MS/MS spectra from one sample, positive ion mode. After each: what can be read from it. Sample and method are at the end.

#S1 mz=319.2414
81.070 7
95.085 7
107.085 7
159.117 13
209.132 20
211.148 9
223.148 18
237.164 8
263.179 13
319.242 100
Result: Tentative composition C24H31+. Confidence 0.77. Retention time: 271 s.
Peak formulas, by exact mass: 81.070 C6H9+; 95.085 C7H11+; 107.085 C8H11+; 159.117 C12H15+; 209.132 C16H17+; 211.148 C16H19+; 223.148 C17H19+; 237.164 C18H21+; 263.179 C20H23+; 319.242 precursor

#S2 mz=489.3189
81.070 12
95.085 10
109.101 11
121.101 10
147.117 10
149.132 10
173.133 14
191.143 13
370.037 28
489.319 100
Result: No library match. Formula: undetermined. By mass alone: 173.133 C13H17+, 149.132 C11H17+, 147.117 C11H15+, 121.101 C9H13+, 109.101 C8H13+, 95.085 C7H11+, 81.070 C6H9+. Retention time: 278 s.

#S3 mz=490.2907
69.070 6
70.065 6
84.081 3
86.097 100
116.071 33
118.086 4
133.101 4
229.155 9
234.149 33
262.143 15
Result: Tentative composition C26H40N3O6+. Confidence 0.86. Retention time: 273 s.
Peak formulas, by exact mass: 69.070 C5H9+; 70.065 C4H8N+; 86.097 C5H12N+; 116.071 C5H10NO2+; 229.155 C11H21N2O3+; 234.149 C14H20NO2+; 262.143 C15H20NO3+

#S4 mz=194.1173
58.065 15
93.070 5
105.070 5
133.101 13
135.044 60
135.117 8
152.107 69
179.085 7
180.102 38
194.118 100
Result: Tentative composition C11H16NO2+. Confidence 0.74. Retention time: 277 s.
Peak formulas, by exact mass: 58.065 C3H8N+; 93.070 C7H9+; 105.070 C8H9+; 133.101 C10H13+; 135.044 C8H7O2+; 135.117 C10H15+; 152.107 C9H14NO+; 180.102 C10H14NO2+; 194.118 precursor

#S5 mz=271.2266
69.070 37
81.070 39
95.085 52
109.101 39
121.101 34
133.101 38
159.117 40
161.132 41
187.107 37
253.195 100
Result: The ion is C16H31O3+. A better scan would help confirm this. Confidence 0.97. Retention time: 274 s.
Peak formulas, by exact mass: 69.070 C5H9+; 81.070 C6H9+; 95.085 C7H11+; 109.101 C8H13+; 121.101 C9H13+; 133.101 C10H13+

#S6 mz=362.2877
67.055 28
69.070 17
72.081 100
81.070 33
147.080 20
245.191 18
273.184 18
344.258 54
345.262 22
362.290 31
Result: Tentative composition C22H37N2O2+. The selected precursor is its M+1 isotope peak. Confidence 0.77. Retention time: 276 s.

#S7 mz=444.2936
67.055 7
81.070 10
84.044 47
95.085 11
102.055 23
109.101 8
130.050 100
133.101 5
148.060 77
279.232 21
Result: [M+H]+ of C23H41NO7; a weak lead is 2-(17-carboxyheptadecanoylamino)pentanedioic acid, O=C(O)CCCCCCCCCCCCCCCCC(=O)NC(CCC(=O)O)C(=O)O or something close to it. Class: Carboxylic acids and derivatives. Confidence 0.52. Retention time: 277 s.
Peak formulas, by exact mass: 67.055 C5H7+; 81.070 C6H9+; 84.044 C4H6NO+; 95.085 C7H11+; 102.055 C4H8NO2+; 109.101 C8H13+; 130.050 C5H8NO3+; 133.101 C10H13+; 148.060 C5H10NO4+; 279.232 C18H31O2+
Chance of each structure for C23H41NO7 [M+H]+: 2-(17-carboxyheptadecanoylamino)pentanedioic acid, O=C(O)CCCCCCCCCCCCCCCCC(=O)NC(CCC(=O)O)C(=O)O (0.17); O=C(O)CCC(NC(=O)CCCCCCCC1OC1CCCCCCCCO)C(=O)O (in silico) (0.05); CCCCCCC(O)CC1OC1CCCCCCCC(=O)NC(CCC(=O)O)C(=O)O (in silico) (0.04); other (0.74)

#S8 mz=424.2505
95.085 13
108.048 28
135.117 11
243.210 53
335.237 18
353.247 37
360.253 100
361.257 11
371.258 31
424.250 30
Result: Tentative composition C23H38NO4S+. A better scan would help confirm this. Confidence 0.72. Retention time: 276 s.
Peak formulas, by exact mass: 95.085 C7H11+; 108.048 C3H10NOS+; 135.117 C10H15+; 243.210 C18H27+; 360.253 C22H34NO3+; 424.250 precursor

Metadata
Organism or sample type: Homo sapiens
Acquired on: Q Exactive
Preparation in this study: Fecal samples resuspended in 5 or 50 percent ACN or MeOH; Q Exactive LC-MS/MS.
Extract: 5% methanol
Material: feces
Title: Fecal characterization test dataset
Tags: feces
Accession: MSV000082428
